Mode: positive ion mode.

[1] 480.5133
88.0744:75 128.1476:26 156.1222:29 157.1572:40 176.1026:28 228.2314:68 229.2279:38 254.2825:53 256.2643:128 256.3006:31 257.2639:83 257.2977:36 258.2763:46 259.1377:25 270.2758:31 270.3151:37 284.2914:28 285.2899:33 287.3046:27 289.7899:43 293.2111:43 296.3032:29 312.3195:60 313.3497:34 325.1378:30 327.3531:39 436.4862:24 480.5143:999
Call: Best ion formula, uncertain: C32H66NO+. Retention 11.7 min.

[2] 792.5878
86.0933:207 109.1014:141[C8H13+] 146.9818:518 147.9848:232 151.1550:135 164.0102:205[C4H7NO4P+] 166.0955:126 167.9881:139 175.0308:139 178.1665:122 184.0732:999 186.0910:141[C12H12NO+] 227.9571:139 231.1044:145 587.5413:170 595.7241:153 605.5607:216 610.5211:133 649.5198:185 653.5669:222 731.5065:124 733.5151:501[C43H74O7P+ (loss of C3H9N)] 734.5177:207 735.5178:336 747.5114:160 788.5211:207 790.5450:160 792.5864:771[C46H83NO7P+ precursor]
Call: Tentatively the lipid PC O-38:6 (C46H82NO7P, [M+H]+). This scan alone may not settle the call. Confidence 0.69. Retention 11.9 min.

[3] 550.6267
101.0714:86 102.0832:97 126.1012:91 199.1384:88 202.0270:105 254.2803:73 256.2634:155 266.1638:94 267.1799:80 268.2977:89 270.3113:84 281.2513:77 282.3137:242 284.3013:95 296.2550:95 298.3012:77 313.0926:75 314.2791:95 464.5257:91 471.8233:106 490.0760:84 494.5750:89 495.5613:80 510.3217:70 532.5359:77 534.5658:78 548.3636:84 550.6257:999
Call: Best ion formula, uncertain: C38H80N+. Retention 12.1 min.

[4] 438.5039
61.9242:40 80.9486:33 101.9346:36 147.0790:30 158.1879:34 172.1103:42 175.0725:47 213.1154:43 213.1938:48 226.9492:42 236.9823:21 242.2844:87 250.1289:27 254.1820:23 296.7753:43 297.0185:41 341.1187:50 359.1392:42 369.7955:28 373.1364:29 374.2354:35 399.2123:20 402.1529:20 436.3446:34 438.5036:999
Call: Best ion formula, uncertain: C30H64N+. This scan alone may not settle the call. Retention 12.2 min.

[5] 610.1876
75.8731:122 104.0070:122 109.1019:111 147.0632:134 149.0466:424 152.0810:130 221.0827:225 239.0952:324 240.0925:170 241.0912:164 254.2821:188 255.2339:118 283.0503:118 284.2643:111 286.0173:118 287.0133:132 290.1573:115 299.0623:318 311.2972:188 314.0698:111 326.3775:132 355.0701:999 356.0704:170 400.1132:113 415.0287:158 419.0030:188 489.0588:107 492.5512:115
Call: Reads as siloxane background ion. This scan alone may not settle the call. Confidence 0.93. Retention 12.6 min.

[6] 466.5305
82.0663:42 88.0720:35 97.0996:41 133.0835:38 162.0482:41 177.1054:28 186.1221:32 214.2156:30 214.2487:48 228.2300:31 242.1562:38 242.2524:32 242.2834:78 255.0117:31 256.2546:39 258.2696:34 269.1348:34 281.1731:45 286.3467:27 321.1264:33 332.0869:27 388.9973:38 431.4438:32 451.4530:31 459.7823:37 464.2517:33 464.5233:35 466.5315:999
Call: Best ion formula, uncertain: C32H68N+. This scan alone may not settle the call. Retention 12.7 min.

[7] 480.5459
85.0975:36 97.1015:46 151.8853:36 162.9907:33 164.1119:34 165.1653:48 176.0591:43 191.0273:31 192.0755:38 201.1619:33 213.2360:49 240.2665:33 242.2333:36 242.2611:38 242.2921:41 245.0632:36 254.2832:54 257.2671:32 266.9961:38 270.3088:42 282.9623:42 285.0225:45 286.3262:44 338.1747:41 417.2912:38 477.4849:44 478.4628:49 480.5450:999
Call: Best ion formula, uncertain: C33H70N+. This scan alone may not settle the call. Retention 12.8 min.

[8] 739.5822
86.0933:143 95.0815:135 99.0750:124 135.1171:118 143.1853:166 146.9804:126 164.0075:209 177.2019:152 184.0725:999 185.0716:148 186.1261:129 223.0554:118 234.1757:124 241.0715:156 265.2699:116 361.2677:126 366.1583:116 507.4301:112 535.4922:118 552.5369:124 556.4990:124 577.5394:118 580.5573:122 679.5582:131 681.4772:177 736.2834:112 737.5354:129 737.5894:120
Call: Mass differences fit C2H4O2 to 679.5582. By mass alone: 135.1171 C10H15+. Retention 12.8 min.

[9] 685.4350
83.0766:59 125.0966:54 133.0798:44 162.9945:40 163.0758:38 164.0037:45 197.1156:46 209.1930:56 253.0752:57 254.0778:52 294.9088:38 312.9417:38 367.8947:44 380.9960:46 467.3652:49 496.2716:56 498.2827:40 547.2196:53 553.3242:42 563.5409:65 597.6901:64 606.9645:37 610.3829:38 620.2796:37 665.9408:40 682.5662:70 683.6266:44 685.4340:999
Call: Composition C42H63NaO4P+; not identified further. This ion alone may not settle the call. Retention 12.9 min.

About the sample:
Species named by the depositors: Homo sapiens
MS platform: maXis
Preparation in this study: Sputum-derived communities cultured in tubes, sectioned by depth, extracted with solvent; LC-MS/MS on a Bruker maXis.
This injection: material: sputum culture section
Title: 3D WinCF Tubes
